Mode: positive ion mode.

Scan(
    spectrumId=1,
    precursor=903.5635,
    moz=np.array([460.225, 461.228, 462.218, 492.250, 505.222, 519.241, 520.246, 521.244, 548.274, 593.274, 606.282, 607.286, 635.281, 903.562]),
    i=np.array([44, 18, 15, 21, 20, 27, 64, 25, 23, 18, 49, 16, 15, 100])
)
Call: C55H75N4O7+; most likely C55H74N4O7 as [M+H]+. No structure assigned. A better scan would help confirm this. RT 639 s.

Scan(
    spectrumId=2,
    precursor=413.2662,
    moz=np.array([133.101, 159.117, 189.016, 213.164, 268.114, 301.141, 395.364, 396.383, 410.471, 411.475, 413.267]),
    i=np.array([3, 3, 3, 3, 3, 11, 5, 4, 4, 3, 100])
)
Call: Fragment formulas: 301.141 C16H22NaO4+, 213.164 C16H21+, 189.016 C8H6NaO4+, 159.117 C12H15+, 133.101 C10H13+. Tentatively Dioctyl Phthalate, CCCCCCCCOC(=O)c1ccccc1C(=O)OCCCCCCCC or a related isomer (C24H38O4, [M+Na]+). RT 596 s.
Candidates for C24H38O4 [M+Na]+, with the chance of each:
  Dioctyl Phthalate, CCCCCCCCOC(=O)c1ccccc1C(=O)OCCCCCCCC: 56%
  Diisooctyl phthalate, CC(C)CCCCCOC(=O)c1ccccc1C(=O)OCCCCCC(C)C: 9%
  not listed: 35%

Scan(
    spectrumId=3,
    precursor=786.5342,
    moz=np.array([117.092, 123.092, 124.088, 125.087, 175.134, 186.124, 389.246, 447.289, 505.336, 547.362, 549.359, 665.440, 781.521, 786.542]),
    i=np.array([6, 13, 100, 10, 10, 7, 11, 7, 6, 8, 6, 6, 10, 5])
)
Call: Fragments with one fitting formula: 123.092 C7H11N2+, 117.092 C6H13O2+. RT 673 s.

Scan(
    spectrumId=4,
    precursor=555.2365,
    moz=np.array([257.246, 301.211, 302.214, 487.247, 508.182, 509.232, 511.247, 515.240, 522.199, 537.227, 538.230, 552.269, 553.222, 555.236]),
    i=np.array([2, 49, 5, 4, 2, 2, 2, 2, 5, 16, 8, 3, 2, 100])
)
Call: Losses from the precursor: H2O to 537.227. Tentative composition C33H32N4NaO3+. Another ion of the same compound would help confirm this. RT 519 s.

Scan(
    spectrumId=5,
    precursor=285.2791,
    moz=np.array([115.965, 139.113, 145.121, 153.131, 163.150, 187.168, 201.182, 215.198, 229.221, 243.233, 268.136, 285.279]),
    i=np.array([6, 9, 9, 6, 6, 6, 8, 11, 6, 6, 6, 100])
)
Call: Losses from the precursor: C3H6 to 243.233. Peaks explained: 243.233 C15H31O2+, 187.168 C11H23O2+, 145.121 C8H17O2+. Ion formula C18H37O2+; adduct and structure open. RT 580 s.

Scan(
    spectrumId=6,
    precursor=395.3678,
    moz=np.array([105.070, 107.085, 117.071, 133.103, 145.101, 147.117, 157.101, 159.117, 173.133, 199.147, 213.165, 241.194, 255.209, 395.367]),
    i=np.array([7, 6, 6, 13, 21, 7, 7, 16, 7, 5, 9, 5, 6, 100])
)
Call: Main product ions: 173.133 C13H17+, 159.117 C12H15+, 147.117 C11H15+, 145.101 C11H13+. Tentative composition C29H47+. RT 599 s.
Candidates, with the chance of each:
  Ikshusterol, CCC(CCC(C)C1CCC2C3C(O)C=C4CC(O)CCC4(C)C3CCC12C)C(C)C as [M+H-2H2O]+: 19%
  Stigmast-4-ene-3,6-diol, CCC(CCC(C)C1CCC2C3CC(O)C4=CC(O)CCC4(C)C3CCC12C)C(C)C as [M+H-2H2O]+: 4%
  CCC(CCC(C)C1CCC2C3C=CC4=CC=CCC4(C)C3CCC12C)C(C)C as [M+H]+: 4%
  not listed: 73%

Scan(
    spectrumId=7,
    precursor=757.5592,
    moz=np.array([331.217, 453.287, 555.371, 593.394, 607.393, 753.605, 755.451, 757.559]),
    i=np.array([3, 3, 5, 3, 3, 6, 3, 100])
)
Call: Tentative composition C44H78NaO8+. Another ion of the same compound would help confirm this. RT 740 s.

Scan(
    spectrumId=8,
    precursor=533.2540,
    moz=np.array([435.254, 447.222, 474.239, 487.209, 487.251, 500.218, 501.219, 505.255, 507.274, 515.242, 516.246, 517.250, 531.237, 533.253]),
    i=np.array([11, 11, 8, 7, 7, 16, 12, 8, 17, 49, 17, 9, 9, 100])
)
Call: Losses from the precursor: H2O to 515.242, C2H6O to 487.209. Tentative composition C33H33N4O3+. A better scan would help confirm this. RT 530 s.

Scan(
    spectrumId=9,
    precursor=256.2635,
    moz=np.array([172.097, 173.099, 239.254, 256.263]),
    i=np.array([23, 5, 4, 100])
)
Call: Ion formula C16H34NO+; adduct and structure open. A better scan would help confirm this. RT 544 s.

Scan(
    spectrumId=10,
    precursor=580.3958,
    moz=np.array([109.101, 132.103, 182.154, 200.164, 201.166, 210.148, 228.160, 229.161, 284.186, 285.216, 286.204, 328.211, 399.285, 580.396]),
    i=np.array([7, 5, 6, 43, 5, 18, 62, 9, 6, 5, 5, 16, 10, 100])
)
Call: Fragments with one fitting formula: 132.103 C6H14NO2+, 109.101 C8H13+. RT 446 s.

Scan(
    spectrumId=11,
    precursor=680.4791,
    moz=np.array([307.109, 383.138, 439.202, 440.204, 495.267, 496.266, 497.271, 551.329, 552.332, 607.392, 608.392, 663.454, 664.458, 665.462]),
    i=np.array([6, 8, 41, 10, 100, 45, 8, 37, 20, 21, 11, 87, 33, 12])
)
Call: Losses from the precursor: NH3 to 663.454. Main product ions: 663.454 C42H64O4P+, 495.267 C30H40O4P+. Likely Tris(2,4-di-tert-butylphenyl)phosphate, CC(C)(C)c1ccc(OP(=O)(Oc2ccc(C(C)(C)C)cc2C(C)(C)C)Oc2ccc(C(C)(C)C)cc2C(C)(C)C)c(C(C)(C)C)c1 (C42H63O4P, [M+NH4]+). RT 674 s.
Candidates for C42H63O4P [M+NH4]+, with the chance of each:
  Tris(2,4-di-tert-butylphenyl)phosphate, CC(C)(C)c1ccc(OP(=O)(Oc2ccc(C(C)(C)C)cc2C(C)(C)C)Oc2ccc(C(C)(C)C)cc2C(C)(C)C)c(C(C)(C)C)c1: 85%
  not listed: 15%

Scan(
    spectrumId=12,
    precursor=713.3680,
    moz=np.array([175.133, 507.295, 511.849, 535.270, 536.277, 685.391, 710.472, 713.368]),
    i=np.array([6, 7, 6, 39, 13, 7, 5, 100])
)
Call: Ranked ion formulas (unconfirmed): C43H53O9+, score 0.10. RT 616 s.

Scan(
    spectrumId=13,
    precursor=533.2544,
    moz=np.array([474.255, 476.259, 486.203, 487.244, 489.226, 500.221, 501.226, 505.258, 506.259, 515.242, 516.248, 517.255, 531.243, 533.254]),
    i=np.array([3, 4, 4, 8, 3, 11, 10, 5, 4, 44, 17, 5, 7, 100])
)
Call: Losses from the precursor: H2O to 515.242, CO to 505.258, CH4O to 501.226. Assigned ions: 515.242 C33H31N4O2+, 505.258 C32H33N4O2+, 501.226 C32H29N4O2+, 489.226 C31H29N4O2+, 474.255 C32H32N3O+. Tentative composition C33H33N4O3+. RT 518 s.

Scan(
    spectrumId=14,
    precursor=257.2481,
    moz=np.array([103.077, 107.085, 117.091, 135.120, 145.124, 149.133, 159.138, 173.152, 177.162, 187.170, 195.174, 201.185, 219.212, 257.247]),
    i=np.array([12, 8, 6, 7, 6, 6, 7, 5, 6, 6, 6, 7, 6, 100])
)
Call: Losses from the precursor: C4H8 to 201.185. Ion formula C16H33O2+; adduct and structure open. A better scan would help confirm this. RT 519 s.

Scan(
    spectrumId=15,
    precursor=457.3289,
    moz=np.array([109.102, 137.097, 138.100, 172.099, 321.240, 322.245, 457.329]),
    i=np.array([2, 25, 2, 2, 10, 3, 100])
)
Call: Fragments with one fitting formula: 137.097 C9H13O+, 109.102 C8H13+. Ranked ion formulas (unconfirmed): C24H45N2O6+, score 0.10. RT 577 s.

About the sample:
Source: Cyanobacteria
MS platform: maXis
Dataset: Cyanobacteria Plate 32 33 34
MassIVE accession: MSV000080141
